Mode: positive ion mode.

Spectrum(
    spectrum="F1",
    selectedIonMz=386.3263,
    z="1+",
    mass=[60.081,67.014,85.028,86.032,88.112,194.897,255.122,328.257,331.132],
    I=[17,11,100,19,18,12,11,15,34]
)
The ion is C22H44NO4+. This scan alone may not settle the call. It comes off at 2.2 min. CE 30.
Annotated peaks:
60.081 = C3H10N+
85.028 = C4H5O2+
88.112 = C5H14N+

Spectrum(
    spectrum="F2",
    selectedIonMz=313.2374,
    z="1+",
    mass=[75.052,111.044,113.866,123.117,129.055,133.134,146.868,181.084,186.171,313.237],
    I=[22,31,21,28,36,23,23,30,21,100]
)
Best ion formula, uncertain: C18H33O4+. It comes off at 2.2 min. CE 30.

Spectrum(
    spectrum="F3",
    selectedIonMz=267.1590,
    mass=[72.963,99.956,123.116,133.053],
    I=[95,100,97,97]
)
The ion is C15H23O4+. This scan alone may not settle the call. Some main peaks are unassigned, so the spectrum may be mixed. The spectrum may be mixed. It comes off at 2.2 min. CE 30.

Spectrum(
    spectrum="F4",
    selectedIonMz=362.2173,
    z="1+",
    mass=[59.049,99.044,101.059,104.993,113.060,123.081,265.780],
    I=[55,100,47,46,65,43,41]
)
C17H32NO7+; most likely C17H28O7 as [M+NH4]+. No structure assigned. This scan alone may not settle the call. It comes off at 2.2 min. CE 30.
Annotated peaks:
59.049 = C3H7O+
99.044 = C5H7O2+
101.059 = C5H9O2+
113.060 = C6H9O2+
123.081 = C8H11O+

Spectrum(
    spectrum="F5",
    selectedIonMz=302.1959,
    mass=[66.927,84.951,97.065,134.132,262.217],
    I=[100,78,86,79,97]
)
The ion is C15H28NO5+. This scan alone may not settle the call. The spectrum may be mixed. It comes off at 2.2 min. CE 30.

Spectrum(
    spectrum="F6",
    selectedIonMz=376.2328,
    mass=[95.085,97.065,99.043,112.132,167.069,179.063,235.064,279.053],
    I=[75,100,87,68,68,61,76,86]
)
Best ion formula, uncertain: C18H34NO7+. This scan alone may not settle the call. It comes off at 2.2 min. CE 30.
Annotated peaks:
95.085 = C7H11+
97.065 = C6H9O+
99.043 = C5H7O2+
167.069 = C9H11O3+

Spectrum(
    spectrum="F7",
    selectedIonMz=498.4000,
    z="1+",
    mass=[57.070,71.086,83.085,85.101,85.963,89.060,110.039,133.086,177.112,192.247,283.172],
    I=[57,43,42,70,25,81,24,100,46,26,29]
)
[M+NH4]+ of C25H52O8; a weak lead is CCCCCCCCCCCOCCOCCOCCOCCOCCOCCOCCO or something close to it. It comes off at 2.2 min. CE 30.
Annotated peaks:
57.070 = C4H9+
71.086 = C5H11+
83.085 = C6H11+
85.101 = C6H13+
89.060 = C4H9O2+
133.086 = C6H13O3+
177.112 = C8H17O4+
Candidates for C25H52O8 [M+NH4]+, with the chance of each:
CCCCCCCCCCOCC(C)OCCOCCOCCOCCOCCOCCO 30%
CCCCCCCCCCCOCCOCCOCCOCCOCCOCCOCCO 12%
not listed 58%

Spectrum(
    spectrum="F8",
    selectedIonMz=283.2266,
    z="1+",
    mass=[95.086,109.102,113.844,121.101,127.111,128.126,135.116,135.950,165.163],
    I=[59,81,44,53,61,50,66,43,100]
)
Best ion formula, uncertain: C17H31O3+. The spectrum may be mixed. It comes off at 2.2 min. CE 30.
Annotated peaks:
95.086 = C7H11+
109.102 = C8H13+
121.101 = C9H13+
127.111 = C8H15O+
135.116 = C10H15+
165.163 = C12H21+
Candidates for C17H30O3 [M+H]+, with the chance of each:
[(4E)-5,9-dimethyldeca-4,8-dienyl] 2-methylpropyl carbonate, CC(C)=CCCC(C)=CCCCOC(=O)OCC(C)C 8%
CC(=O)OC(C)(C)C1CCC2(C)CCCC(C)C2(O)C1 3%
not listed 89%

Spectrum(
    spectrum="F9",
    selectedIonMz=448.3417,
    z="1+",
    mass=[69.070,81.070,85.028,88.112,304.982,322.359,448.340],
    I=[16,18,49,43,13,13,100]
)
Best ion formula, uncertain: C27H46NO4+. The spectrum may be mixed. It comes off at 2.2 min. CE 30.
Annotated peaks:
69.070 = C5H9+
81.070 = C6H9+
85.028 = C4H5O2+
88.112 = C5H14N+
448.340 = precursor

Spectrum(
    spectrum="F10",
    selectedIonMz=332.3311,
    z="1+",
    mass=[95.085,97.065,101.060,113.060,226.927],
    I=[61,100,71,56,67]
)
The ion is C23H42N+. This scan alone may not settle the call. Some main peaks are unassigned, so the spectrum may be mixed. It comes off at 2.2 min. CE 30.

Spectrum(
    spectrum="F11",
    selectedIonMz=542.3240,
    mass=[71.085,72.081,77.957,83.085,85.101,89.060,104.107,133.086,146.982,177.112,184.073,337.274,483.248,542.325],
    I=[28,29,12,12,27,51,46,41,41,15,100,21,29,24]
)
Tentatively the lipid LPC 20:5 (C28H48NO7P, [M+H]+). The spectrum may be mixed. It comes off at 2.2 min. CE 30.
Annotated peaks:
71.085 = C5H11+
72.081 = C4H10N+
83.085 = C6H11+
85.101 = C6H13+
104.107 = C5H14NO+
184.073 = C5H15NO4P+
337.274 = C21H37O3+
483.248 = C25H40O7P+ (C3H9N lost)
542.325 = precursor

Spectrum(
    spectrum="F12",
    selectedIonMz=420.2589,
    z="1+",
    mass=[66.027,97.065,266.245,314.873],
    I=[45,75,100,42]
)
Best ion formula, uncertain: C20H38NO8+. This scan alone may not settle the call. It comes off at 2.2 min. CE 30.

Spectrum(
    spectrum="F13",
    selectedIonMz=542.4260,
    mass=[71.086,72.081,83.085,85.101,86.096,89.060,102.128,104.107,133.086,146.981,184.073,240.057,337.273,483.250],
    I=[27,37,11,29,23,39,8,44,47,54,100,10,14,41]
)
Fragments with one fitting formula: 133.086 C6H13O3+, 104.107 C5H14NO+, 102.128 C6H16N+, 89.060 C4H9O2+, 86.096 C5H12N+, 85.101 C6H13+, 83.085 C6H11+, 72.081 C4H10N+, 71.086 C5H11+. Commonly read as 133.086 (polyethylene glycol unit), 104.107 (choline), 89.060 (polyethylene glycol unit), though other structures fit. It comes off at 2.2 min. CE 30.

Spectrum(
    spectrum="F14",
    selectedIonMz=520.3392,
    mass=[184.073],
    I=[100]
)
Probably LPC 18:2, C26H50NO7P, as [M+H]+. It comes off at 2.2 min. CE 30.
Annotated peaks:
184.073 = C5H15NO4P+

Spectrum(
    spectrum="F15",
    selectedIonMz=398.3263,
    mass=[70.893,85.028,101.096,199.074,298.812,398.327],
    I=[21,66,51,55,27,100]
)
Best ion formula, uncertain: C23H44NO4+. This scan alone may not settle the call. The spectrum may be mixed. It comes off at 2.2 min. CE 30.
Annotated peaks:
85.028 = C4H5O2+
101.096 = C6H13O+
398.327 = precursor

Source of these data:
Organism: Caenorhabditis elegans
Acquired on: Thermo Orbitrap ID-X Tribrid
Study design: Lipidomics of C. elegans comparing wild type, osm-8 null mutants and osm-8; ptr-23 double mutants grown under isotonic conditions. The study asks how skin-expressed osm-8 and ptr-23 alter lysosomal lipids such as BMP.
Run details: material: whole worms (day 1 adults); method: positive mode lipidomics, C18; medium: NGM plates with OP50, 51 mM NaCl; genotype: wild type; time: day 1 adult
Project: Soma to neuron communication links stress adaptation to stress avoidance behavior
